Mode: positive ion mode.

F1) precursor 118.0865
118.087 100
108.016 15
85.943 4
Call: Ion formula probably C5H12NO2+. A better scan would help confirm this. RT = 6.2 min

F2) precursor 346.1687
179.143 100 C12H19O+
346.171 86 C16H28NO5S+ precursor
161.130 4
180.135 4
193.155 4
261.044 3
134.066 3
322.893 3
328.143 3
Call: Ion formula probably C16H28NO5S+. (p = 0.80). RT = 6.3 min

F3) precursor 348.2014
113.060 100 C6H9O2+
179.143 11 C12H19O+
180.147 7
348.197 6
137.004 5
331.175 5 C16H27O7+ loss of NH3
346.166 4
235.007 3
Call: Ion formula probably C16H30NO7+. (p = 0.57). RT = 6.4 min

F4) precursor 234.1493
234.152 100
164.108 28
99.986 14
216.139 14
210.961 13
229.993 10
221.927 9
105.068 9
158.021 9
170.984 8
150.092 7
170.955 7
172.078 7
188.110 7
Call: Precursor loses H2O to 216.139. RT = 6.5 min

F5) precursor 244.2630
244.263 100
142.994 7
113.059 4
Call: Ion formula probably C15H34NO+. A better scan would help confirm this. RT = 6.8 min

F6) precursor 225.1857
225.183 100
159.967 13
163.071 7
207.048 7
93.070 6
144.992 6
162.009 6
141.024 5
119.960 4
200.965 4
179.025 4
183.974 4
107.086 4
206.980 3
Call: No confident match or formula. RT = 7.2 min

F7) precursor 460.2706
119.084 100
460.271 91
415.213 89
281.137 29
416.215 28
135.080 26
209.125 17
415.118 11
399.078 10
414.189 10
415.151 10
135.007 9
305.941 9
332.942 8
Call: Precursor loses C2H7N to 415.213. RT = 7.3 min

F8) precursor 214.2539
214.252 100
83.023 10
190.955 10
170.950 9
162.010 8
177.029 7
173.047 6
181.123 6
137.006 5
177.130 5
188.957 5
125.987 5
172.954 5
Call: Ion formula probably C14H32N+. A better scan would help confirm this. RT = 7.5 min

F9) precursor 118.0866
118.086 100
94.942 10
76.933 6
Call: Ion formula probably C5H12NO2+. RT = 7.7 min

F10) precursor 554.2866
413.272 100 C22H40NO4P+•
554.292 48 C26H46NNaO8P+ precursor
414.276 32
552.271 25
510.502 20
538.003 10
117.072 9
519.508 8
193.097 8
95.084 8
536.998 8
121.100 7
247.944 7
133.090 7
Call: Ion formula probably C26H46NNaO8P+. (p = 0.54). RT = 8.2 min

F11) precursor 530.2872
389.271 100 C24H37O4+
103.039 17 C4H7O3+
390.264 15 C23H36NO4+
519.503 14
509.021 12
480.358 11
473.434 11
359.968 10
375.944 9
444.963 9
408.849 9
157.048 9
158.034 8
366.928 8
Call: Ion formula probably C26H45NO8P+. RT = 8.2 min

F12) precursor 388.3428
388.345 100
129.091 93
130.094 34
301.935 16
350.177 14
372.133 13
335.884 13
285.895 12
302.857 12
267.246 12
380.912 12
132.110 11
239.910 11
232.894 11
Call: Ion formula probably C22H46NO4+. Much of the strong signal is not assigned to this ion. RT = 8.3 min

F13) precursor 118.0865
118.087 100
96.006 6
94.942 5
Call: Ion formula probably C5H12NO2+. A better scan would help confirm this. RT = 8.4 min

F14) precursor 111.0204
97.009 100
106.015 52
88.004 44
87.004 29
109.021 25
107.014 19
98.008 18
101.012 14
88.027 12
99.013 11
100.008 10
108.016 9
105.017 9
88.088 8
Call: Ion formula probably C2H8O3P+. A better scan would help confirm this. Much of the strong signal is not assigned to this ion. RT = 8.6 min

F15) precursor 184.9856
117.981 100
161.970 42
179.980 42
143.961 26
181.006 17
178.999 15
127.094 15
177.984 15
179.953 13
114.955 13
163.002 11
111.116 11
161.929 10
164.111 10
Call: Reads as inorganic or metal-containing ion. A better scan would help confirm this. (p = 0.78). RT = 8.6 min

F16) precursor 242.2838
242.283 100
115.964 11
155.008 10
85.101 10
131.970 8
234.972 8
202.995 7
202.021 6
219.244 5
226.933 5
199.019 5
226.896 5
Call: Ion formula probably C16H36N+. RT = 8.8 min

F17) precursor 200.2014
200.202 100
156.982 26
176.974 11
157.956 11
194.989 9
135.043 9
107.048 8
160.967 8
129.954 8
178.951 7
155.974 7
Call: Ion formula probably C12H26NO+. A better scan would help confirm this. RT = 9.1 min

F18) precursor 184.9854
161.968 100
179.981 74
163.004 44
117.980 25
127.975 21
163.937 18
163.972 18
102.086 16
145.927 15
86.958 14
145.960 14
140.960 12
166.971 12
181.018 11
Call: Reads as inorganic or metal-containing ion. A better scan would help confirm this. (p = 0.78). RT = 9.3 min

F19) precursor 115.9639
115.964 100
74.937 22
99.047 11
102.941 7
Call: Reads as inorganic or metal-containing ion. A better scan would help confirm this. (p = 0.74). RT = 9.4 min

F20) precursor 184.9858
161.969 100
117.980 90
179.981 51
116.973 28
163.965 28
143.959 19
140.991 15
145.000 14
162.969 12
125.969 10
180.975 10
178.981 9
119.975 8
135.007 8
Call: Reads as inorganic or metal-containing ion. (p = 0.80). RT = 9.9 min

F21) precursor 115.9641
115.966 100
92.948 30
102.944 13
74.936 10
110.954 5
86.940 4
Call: Reads as inorganic or metal-containing ion. (p = 0.80). RT = 9.9 min

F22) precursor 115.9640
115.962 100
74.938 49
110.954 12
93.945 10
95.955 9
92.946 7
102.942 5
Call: Reads as inorganic or metal-containing ion. (p = 0.80). RT = 10.5 min

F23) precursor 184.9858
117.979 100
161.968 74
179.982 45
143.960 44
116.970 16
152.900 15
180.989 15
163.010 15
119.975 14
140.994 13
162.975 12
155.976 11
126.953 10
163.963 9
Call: Reads as inorganic or metal-containing ion. (p = 0.80). RT = 10.5 min

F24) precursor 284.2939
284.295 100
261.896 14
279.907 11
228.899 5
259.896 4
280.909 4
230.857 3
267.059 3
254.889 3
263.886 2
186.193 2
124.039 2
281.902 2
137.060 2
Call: Ion formula probably C18H38NO+. RT = 10.8 min

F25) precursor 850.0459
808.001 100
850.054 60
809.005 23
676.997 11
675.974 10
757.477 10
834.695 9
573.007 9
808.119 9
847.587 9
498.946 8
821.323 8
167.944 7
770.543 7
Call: Precursor loses C3H6 to 808.001. RT = 10.8 min

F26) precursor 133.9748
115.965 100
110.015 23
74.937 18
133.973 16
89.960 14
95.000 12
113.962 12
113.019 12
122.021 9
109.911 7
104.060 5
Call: Reads as inorganic or metal-containing ion. (p = 0.80). RT = 10.9 min

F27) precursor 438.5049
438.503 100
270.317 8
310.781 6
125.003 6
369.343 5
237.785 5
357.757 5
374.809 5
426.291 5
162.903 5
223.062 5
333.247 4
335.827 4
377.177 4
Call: Ion formula probably C30H64N+. RT = 11.1 min

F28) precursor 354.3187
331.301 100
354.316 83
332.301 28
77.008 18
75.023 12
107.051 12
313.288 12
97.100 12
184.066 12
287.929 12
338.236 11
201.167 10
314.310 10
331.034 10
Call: Unassigned. RT = 11.3 min

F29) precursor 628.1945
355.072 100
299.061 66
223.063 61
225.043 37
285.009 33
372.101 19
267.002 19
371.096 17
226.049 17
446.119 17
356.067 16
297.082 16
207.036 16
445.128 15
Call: Reads as siloxane background ion. A better scan would help confirm this. (p = 0.93). RT = 11.5 min

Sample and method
Sample origin: Mus musculus
Mass spectrometer: maXis
Sample: treatment: poly I:C, Streptococcus; material: urine
Study: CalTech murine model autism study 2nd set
